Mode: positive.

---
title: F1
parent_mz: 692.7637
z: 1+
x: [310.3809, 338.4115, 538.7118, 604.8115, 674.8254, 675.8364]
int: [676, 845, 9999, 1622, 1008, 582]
Reads as inorganic or metal-containing ion. Confidence 0.80. RT 4574 s.

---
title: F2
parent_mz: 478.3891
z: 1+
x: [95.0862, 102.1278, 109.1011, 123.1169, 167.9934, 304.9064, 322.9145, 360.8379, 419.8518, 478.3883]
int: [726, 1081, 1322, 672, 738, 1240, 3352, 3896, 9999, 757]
Best ion formula, uncertain: C29H52NO4+. A better scan would help confirm this. Some main peaks are unassigned, so the spectrum may be mixed. RT 4642 s.

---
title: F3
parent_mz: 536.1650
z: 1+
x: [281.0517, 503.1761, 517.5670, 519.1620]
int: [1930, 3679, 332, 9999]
Reads as siloxane background ion. A better scan would help confirm this. Confidence 0.93. RT 4590 s.

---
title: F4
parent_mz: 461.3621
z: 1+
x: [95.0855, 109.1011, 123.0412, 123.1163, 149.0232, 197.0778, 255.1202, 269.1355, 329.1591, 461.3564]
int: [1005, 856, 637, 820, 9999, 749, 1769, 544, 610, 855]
Best ion formula, uncertain: C29H49O4+. A better scan would help confirm this. Confidence 0.69. RT 4669 s.
Ranked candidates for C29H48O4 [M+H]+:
  1-O-decyl 2-O-undecyl benzene-1,2-dicarboxylate, CCCCCCCCCCCOC(=O)c1ccccc1C(=O)OCCCCCCCCCC, p=11%
  1-O-decyl 2-O-(9-methyldecyl) benzene-1,2-dicarboxylate, CCCCCCCCCCOC(=O)c1ccccc1C(=O)OCCCCCCCCC(C)C, p=4%
  1-O-hexadecyl 2-O-(3-methylbutyl) benzene-1,2-dicarboxylate, CCCCCCCCCCCCCCCCOC(=O)c1ccccc1C(=O)OCCC(C)C, p=3%
  none of these, p=82%

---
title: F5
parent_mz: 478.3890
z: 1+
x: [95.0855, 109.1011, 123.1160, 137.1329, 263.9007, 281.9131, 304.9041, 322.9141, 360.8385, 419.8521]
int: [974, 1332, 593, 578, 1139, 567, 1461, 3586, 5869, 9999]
Best ion formula, uncertain: C29H52NO4+. A better scan would help confirm this. Some main peaks are unassigned, so the spectrum may be mixed. RT 4707 s.

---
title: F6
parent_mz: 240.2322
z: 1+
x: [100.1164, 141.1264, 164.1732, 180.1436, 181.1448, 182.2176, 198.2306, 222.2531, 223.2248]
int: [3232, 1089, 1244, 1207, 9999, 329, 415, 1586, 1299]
Best ion formula, uncertain: C15H30NO+. A better scan would help confirm this. RT 4638 s.

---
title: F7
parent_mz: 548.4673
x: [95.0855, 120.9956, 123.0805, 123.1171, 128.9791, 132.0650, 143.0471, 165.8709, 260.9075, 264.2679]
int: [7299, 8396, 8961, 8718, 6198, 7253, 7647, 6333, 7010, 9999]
Best ion formula, uncertain: C34H62NO4+. Confidence 0.83. RT 4686 s.
Ranked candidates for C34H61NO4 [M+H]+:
  CCCCCCC=CCOC(=O)C=CCCCCCNCCCCCCCC(=O)OCC=CCCCCCC, p=13%
  none of these, p=87%

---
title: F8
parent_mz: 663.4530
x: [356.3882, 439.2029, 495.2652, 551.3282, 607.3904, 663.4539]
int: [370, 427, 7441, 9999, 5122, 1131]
Precursor loses C4H8 to 607.3904. Likely Tris(2,4-di-tert-butylphenyl)phosphate, CC(C)(C)c1ccc(OP(=O)(Oc2ccc(C(C)(C)C)cc2C(C)(C)C)Oc2ccc(C(C)(C)C)cc2C(C)(C)C)c(C(C)(C)C)c1 or a close isomer (C42H63O4P, [M+H]+). Confidence 0.75. RT 4585 s.
Ranked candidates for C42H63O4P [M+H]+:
  Tris(2,4-di-tert-butylphenyl)phosphate, CC(C)(C)c1ccc(OP(=O)(Oc2ccc(C(C)(C)C)cc2C(C)(C)C)Oc2ccc(C(C)(C)C)cc2C(C)(C)C)c(C(C)(C)C)c1, p=49%
  tris(3,5-ditert-butylphenyl) phosphate, CC(C)(C)c1cc(OP(=O)(Oc2cc(C(C)(C)C)cc(C(C)(C)C)c2)Oc2cc(C(C)(C)C)cc(C(C)(C)C)c2)cc(C(C)(C)C)c1, p=4%
  none of these, p=47%

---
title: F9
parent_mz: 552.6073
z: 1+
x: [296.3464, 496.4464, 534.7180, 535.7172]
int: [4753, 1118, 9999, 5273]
Best ion formula, uncertain: C37H78NO+. A better scan would help confirm this. RT 4617 s.

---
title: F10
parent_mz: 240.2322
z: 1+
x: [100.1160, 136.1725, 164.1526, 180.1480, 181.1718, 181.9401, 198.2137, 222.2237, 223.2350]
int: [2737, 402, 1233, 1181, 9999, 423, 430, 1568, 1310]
Best ion formula, uncertain: C15H30NO+. Some main peaks are unassigned, so the spectrum may be mixed. RT 4701 s.

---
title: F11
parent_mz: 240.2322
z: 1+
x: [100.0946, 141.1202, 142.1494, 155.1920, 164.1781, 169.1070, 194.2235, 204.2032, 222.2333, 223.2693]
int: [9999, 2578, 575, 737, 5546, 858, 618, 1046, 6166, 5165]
Best ion formula, uncertain: C15H30NO+. Some main peaks are unassigned, so the spectrum may be mixed. RT 4575 s.

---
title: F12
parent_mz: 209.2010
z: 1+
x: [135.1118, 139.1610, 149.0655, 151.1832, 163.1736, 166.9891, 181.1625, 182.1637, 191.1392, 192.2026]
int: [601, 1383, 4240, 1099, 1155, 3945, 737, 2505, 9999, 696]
Composition C13H25N2+; not identified further. A better scan would help confirm this. Some main peaks are unassigned, so the spectrum may be mixed. RT 4605 s.

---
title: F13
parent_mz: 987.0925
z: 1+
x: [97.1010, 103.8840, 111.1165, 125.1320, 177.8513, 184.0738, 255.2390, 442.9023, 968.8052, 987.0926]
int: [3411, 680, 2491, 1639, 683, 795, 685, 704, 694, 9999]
By mass alone: 125.1320 C9H17+, 111.1165 C8H15+, 97.1010 C7H13+. No confident formula. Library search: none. RT 4577 s.

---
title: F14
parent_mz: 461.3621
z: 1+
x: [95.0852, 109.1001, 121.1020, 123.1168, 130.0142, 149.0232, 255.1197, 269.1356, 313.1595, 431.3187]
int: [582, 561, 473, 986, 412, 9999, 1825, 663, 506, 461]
Ion C29H49O4+, likely [M+H]+ of C29H48O4; structure open. A better scan would help confirm this. Confidence 0.72. RT 4606 s.

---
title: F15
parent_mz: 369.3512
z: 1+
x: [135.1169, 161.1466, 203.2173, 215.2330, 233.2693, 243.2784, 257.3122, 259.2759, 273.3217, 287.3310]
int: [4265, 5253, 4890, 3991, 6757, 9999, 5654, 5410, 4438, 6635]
Composition C27H45+; not identified further. A better scan would help confirm this. Some main peaks are unassigned, so the spectrum may be mixed. RT 4553 s.

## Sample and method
Sample origin: Homo sapiens
Acquired on: LTQ Orbitrap Velos
Study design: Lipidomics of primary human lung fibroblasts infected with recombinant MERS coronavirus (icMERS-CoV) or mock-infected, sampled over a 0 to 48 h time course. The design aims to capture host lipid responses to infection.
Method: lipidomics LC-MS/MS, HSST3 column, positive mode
Treatment: mock infection (control)
Time: 36 h
Material: primary lung fibroblasts
Dataset: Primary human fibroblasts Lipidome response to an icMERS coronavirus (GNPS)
